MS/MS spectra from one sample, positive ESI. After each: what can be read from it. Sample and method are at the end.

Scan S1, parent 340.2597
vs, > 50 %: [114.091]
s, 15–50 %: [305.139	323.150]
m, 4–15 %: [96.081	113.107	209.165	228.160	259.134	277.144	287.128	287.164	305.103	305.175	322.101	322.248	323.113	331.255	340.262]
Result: Likely formula C18H33N3O3 ([M+H]+, ion C18H34N3O3+). RT = 5.2 min.
Assigned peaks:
340.262 = C18H34N3O3+ precursor
228.160 = C12H22NO3+
209.165 = C12H21N2O+
114.091 = C6H12NO+
113.107 = C6H13N2+
96.081 = C6H10N+
Structure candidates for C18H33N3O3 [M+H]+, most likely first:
O=C1CCCCCNC(=O)CCCCCNC(=O)CCCCCN1: 0.25
other: 0.75

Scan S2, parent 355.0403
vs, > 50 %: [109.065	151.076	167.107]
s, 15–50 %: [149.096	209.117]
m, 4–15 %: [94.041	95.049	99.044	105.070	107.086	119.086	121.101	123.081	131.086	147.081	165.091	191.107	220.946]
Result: Low-mass fragments fit 151.076 C9H11O2+, 149.096 C10H13O+, 131.086 C10H11+, 121.101 C9H13+, 119.086 C9H11+, 109.065 C7H9O+, 107.086 C8H11+, 105.070 C8H9+, 99.044 C5H7O2+, 95.049 C6H7O+. Formula candidates: C13H16BrN4O3+ 0.31; C16H16ClO5S+ 0.11. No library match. RT = 5.2 min

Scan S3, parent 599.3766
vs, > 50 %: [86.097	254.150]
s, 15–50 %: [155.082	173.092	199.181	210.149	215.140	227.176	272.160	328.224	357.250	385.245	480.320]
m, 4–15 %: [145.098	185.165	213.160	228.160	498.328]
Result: Likely formula C28H50N6O8 ([M+H]+, ion C28H51N6O8+). RT = 5.2 min.
Assigned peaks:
385.245 = C18H33N4O5+
357.250 = C17H33N4O4+
328.224 = C16H30N3O4+
272.160 = C12H22N3O4+
254.150 = C12H20N3O3+
228.160 = C12H22NO3+
227.176 = C12H23N2O2+
215.140 = C10H19N2O3+
213.160 = C11H21N2O2+
210.149 = C12H20NO2+
199.181 = C11H23N2O+
185.165 = C10H21N2O+
173.092 = C7H13N2O3+
155.082 = C7H11N2O2+
145.098 = C6H13N2O2+
86.097 = C5H12N+

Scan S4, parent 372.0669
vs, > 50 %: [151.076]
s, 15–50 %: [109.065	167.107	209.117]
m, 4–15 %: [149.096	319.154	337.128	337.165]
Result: Ion formula probably C16H19ClNO5S+. RT = 5.3 min.
Assigned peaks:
209.117 = C12H17O3+
167.107 = C10H15O2+
151.076 = C9H11O2+
149.096 = C10H13O+
109.065 = C7H9O+

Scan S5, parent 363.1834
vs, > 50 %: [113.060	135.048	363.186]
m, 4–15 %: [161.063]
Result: Low-mass fragments fit 113.060 C6H9O2+. Formula candidates: C17H31O6S+ 0.16. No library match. RT = 5.3 min

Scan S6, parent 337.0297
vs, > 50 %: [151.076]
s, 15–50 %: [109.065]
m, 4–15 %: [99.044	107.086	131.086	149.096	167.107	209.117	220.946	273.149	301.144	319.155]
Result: Low-mass fragments fit 109.065 C7H9O+, 99.044 C5H7O2+. Formula candidates: C13H14BrN4O2+ 0.31. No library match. RT = 5.4 min

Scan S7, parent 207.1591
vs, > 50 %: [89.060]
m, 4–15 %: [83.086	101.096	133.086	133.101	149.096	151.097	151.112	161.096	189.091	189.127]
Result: Tentatively Triethylene glycol monobutyl ether, CCCCOCCOCCOCCO or a related isomer (C10H22O4, [M+H]+). Likely class: Organooxygen compounds. RT = 5.4 min.
Assigned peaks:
151.097 = C6H15O4+ loss of C4H8
133.086 = C6H13O3+ loss of C4H10O
101.096 = C6H13O+
89.060 = C4H9O2+
83.086 = C6H11+

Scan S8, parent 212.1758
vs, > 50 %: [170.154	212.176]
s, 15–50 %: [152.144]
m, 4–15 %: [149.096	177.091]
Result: Likely formula C11H21N3O ([M+H]+, ion C11H22N3O+). RT = 5.4 min.
Assigned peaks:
212.176 = C11H22N3O+ precursor
170.154 = C10H20NO+ loss of CH2N2
152.144 = C10H18N+ loss of CH4N2O

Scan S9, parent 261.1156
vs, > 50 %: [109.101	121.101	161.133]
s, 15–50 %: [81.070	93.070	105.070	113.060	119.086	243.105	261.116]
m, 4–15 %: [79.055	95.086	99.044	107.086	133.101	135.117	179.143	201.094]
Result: Likely formula C12H20O4S ([M+H]+, ion C12H21O4S+). RT = 5.6 min.
Assigned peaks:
261.116 = C12H21O4S+ precursor
243.105 = C12H19O3S+ loss of H2O
201.094 = C10H17O2S+ loss of C2H4O2
179.143 = C12H19O+ loss of H2O3S
161.133 = C12H17+ loss of H4O4S
135.117 = C10H15+
133.101 = C10H13+
121.101 = C9H13+
119.086 = C9H11+
113.060 = C6H9O2+
109.101 = C8H13+
107.086 = C8H11+
105.070 = C8H9+
99.044 = C5H7O2+
95.086 = C7H11+
93.070 = C7H9+
81.070 = C6H9+
79.055 = C6H7+

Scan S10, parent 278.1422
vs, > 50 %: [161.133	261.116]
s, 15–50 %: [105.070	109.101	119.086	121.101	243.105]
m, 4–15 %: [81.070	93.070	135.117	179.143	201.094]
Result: Likely formula C12H20O4S ([M+NH4]+, ion C12H24NO4S+). RT = 5.6 min.
Assigned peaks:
261.116 = C12H21O4S+ loss of NH3
243.105 = C12H19O3S+ loss of H2O + NH3
201.094 = C10H17O2S+ loss of C2H7NO2
179.143 = C12H19O+ loss of H5NO3S
135.117 = C10H15+
121.101 = C9H13+
119.086 = C9H11+
109.101 = C8H13+
105.070 = C8H9+
93.070 = C7H9+
81.070 = C6H9+

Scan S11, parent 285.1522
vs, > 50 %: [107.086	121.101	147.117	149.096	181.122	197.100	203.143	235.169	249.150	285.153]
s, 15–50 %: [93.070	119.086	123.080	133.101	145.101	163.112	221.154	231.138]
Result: Ion formula probably C15H25O3S+. The call may need more than this one scan. RT = 5.6 min.
Assigned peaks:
285.153 = C15H25O3S+ precursor
235.169 = C15H23O2+ loss of H2OS
231.138 = C15H19O2+ loss of H6OS
221.154 = C14H21O2+ loss of CH4OS
203.143 = C14H19O+ loss of CH6O2S
197.100 = C11H17OS+ loss of C4H8O2
181.122 = C11H17O2+
163.112 = C11H15O+
149.096 = C10H13O+
147.117 = C11H15+
145.101 = C11H13+
133.101 = C10H13+
121.101 = C9H13+
119.086 = C9H11+
107.086 = C8H11+
93.070 = C7H9+

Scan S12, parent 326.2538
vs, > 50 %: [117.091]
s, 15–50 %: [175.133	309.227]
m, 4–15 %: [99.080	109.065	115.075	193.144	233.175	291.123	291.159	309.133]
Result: Tentatively PPG (5), CC(O)COC(C)COC(C)COC(C)COC(C)CO or a related isomer (C15H32O6, [M+NH4]+). Likely class: Organooxygen compounds. RT = 5.6 min.
Assigned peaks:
309.227 = C15H33O6+ loss of NH3
233.175 = C12H25O4+ loss of C3H11NO2
193.144 = C9H21O4+
175.133 = C9H19O3+
117.091 = C6H13O2+
115.075 = C6H11O2+
109.065 = C7H9O+
99.080 = C6H11O+
Structure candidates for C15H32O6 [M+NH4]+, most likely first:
PPG (5), CC(O)COC(C)COC(C)COC(C)COC(C)CO: 0.32
OCCCOCCCOCCCOCCCOCCCO: 0.22
CC(O)COCC(C)OCC(C)OCC(C)OCC(C)O (in silico): 0.06
CC(O)COC(C)COCC(C)OCC(C)OCC(C)O: 0.04
CC(O)COCC(C)OC(C)COCC(C)OC(C)CO: 0.03
other: 0.33

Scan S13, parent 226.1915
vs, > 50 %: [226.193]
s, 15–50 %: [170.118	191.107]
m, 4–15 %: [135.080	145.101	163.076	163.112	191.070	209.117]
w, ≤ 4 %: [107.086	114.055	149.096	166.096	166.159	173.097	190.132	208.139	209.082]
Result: Ion formula probably C12H24N3O+. The call may need more than this one scan. RT = 5.6 min

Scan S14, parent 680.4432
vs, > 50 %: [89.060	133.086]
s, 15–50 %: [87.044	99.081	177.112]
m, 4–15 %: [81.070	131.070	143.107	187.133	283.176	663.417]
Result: Tentatively OCCOCCOCCOCCOCCOCCOCCCCOCCOCCOCCOCCOCCOCCOCCO or a related isomer (C30H62O15, [M+NH4]+). Likely class: Organooxygen compounds. RT = 5.7 min.
Assigned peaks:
663.417 = C30H63O15+ loss of NH3
283.176 = C12H27O7+
187.133 = C10H19O3+
177.112 = C8H17O4+
143.107 = C8H15O2+
133.086 = C6H13O3+
131.070 = C6H11O3+
99.081 = C6H11O+
89.060 = C4H9O2+
87.044 = C4H7O2+
81.070 = C6H9+
Structure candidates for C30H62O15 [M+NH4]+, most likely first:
CCOCCOCCOCCOCCOCCOCCOCCOCCOCCOCCOCCOCCOCCOCCO: 0.30
OCCOCCOCCOCCOCCOCCOCCCCOCCOCCOCCOCCOCCOCCOCCO: 0.17
other: 0.53

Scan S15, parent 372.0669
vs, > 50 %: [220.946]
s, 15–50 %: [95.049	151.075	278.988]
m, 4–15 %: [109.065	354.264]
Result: Low-mass fragments fit 151.075 C9H11O2+, 109.065 C7H9O+, 95.049 C6H7O+. No formula scored well. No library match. RT = 5.7 min

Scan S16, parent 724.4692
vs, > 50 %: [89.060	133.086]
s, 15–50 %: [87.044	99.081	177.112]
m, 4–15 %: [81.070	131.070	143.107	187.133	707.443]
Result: Likely formula C32H66O16 ([M+NH4]+, ion C32H70NO16+). RT = 5.8 min.
Assigned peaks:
707.443 = C32H67O16+ loss of NH3
187.133 = C10H19O3+
177.112 = C8H17O4+
143.107 = C8H15O2+
133.086 = C6H13O3+
131.070 = C6H11O3+
99.081 = C6H11O+
89.060 = C4H9O2+
87.044 = C4H7O2+
81.070 = C6H9+

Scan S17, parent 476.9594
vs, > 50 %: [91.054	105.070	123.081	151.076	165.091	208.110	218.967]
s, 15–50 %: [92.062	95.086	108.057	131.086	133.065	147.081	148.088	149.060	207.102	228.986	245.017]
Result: Low-mass fragments fit 165.091 C10H13O2+, 151.076 C9H11O2+, 131.086 C10H11+, 105.070 C8H9+, 95.086 C7H11+, 91.054 C7H7+. No formula scored well. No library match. RT = 5.8 min

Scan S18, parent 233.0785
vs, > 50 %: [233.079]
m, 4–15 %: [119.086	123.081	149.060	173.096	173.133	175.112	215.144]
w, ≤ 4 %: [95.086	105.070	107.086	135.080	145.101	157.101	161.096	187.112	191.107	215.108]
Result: Ion formula probably C11H14NaO4+. RT = 5.9 min.
Assigned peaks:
233.079 = C11H14NaO4+ precursor
149.060 = C9H9O2+ loss of C2H5NaO2
135.080 = C9H11O+ loss of C2H3NaO3
119.086 = C9H11+
107.086 = C8H11+
105.070 = C8H9+
95.086 = C7H11+

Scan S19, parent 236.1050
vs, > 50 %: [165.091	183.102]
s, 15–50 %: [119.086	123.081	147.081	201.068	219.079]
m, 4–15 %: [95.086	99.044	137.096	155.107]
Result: The ion is C10H19ClNO3+. RT = 5.9 min.
Assigned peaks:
219.079 = C10H16ClO3+ loss of NH3
201.068 = C10H14ClO2+ loss of H2O + NH3
155.107 = C9H15O2+ loss of CH4ClNO
137.096 = C9H13O+ loss of CH6ClNO2
119.086 = C9H11+
99.044 = C5H7O2+
95.086 = C7H11+

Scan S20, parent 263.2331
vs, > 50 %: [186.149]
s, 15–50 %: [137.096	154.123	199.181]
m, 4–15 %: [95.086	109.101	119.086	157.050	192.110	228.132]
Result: Formula candidates: C13H31N2O3+ 0.18. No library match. RT = 5.9 min

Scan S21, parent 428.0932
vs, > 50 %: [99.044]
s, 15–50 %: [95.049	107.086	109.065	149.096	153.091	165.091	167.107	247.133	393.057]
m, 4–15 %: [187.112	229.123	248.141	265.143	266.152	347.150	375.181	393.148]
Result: Neutral losses: H2O + NH3 to 393.057. Low-mass fragments fit 167.107 C10H15O2+, 165.091 C10H13O2+, 153.091 C9H13O2+, 149.096 C10H13O+, 109.065 C7H9O+, 107.086 C8H11+, 99.044 C5H7O2+, 95.049 C6H7O+. Formula candidates: C19H23ClNO6S+ 0.17. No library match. RT = 6.1 min

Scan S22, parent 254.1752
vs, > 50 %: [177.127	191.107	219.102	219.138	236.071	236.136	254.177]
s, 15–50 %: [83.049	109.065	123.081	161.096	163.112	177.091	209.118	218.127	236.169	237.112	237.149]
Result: Neutral losses: NH3 to 237.149, H2O + NH3 to 219.138, C2H7N to 209.118, C3H9NO2 to 163.112. Low-mass fragments fit 163.112 C11H15O+, 109.065 C7H9O+, 83.049 C5H7O+. No formula scored well. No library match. RT = 6.1 min

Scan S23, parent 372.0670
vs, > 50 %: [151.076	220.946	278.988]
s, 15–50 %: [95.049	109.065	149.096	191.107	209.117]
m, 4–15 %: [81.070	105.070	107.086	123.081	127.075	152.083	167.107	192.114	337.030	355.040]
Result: Neutral losses: NH3 to 355.040, H2O + NH3 to 337.030. Low-mass fragments fit 167.107 C10H15O2+, 151.076 C9H11O2+, 149.096 C10H13O+, 127.075 C7H11O2+, 109.065 C7H9O+, 107.086 C8H11+, 105.070 C8H9+, 95.049 C6H7O+, 81.070 C6H9+. Formula candidates: C15H19NO6PS+ 0.43; C16H19ClNO5S+ 0.25. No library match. RT = 6.3 min

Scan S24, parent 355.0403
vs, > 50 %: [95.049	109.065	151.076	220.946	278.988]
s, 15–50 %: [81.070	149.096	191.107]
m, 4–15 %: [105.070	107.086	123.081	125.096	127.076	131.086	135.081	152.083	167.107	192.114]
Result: Low-mass fragments fit 151.076 C9H11O2+, 149.096 C10H13O+, 135.081 C9H11O+, 131.086 C10H11+, 127.076 C7H11O2+, 125.096 C8H13O+, 109.065 C7H9O+, 107.086 C8H11+, 105.070 C8H9+, 95.049 C6H7O+, 81.070 C6H9+. Formula candidates: C13H16BrN4O3+ 0.28; C16H16ClO5S+ 0.12. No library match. RT = 6.3 min

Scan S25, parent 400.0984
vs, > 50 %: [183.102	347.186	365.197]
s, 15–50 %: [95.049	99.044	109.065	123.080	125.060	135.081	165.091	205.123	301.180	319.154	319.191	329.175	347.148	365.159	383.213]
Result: Low-mass fragments fit 165.091 C10H13O2+, 135.081 C9H11O+, 125.060 C7H9O2+, 109.065 C7H9O+, 99.044 C5H7O2+, 95.049 C6H7O+. No formula scored well. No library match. RT = 6.3 min

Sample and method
Source given for the study: environmental samples
Instrument: Q Exactive
Study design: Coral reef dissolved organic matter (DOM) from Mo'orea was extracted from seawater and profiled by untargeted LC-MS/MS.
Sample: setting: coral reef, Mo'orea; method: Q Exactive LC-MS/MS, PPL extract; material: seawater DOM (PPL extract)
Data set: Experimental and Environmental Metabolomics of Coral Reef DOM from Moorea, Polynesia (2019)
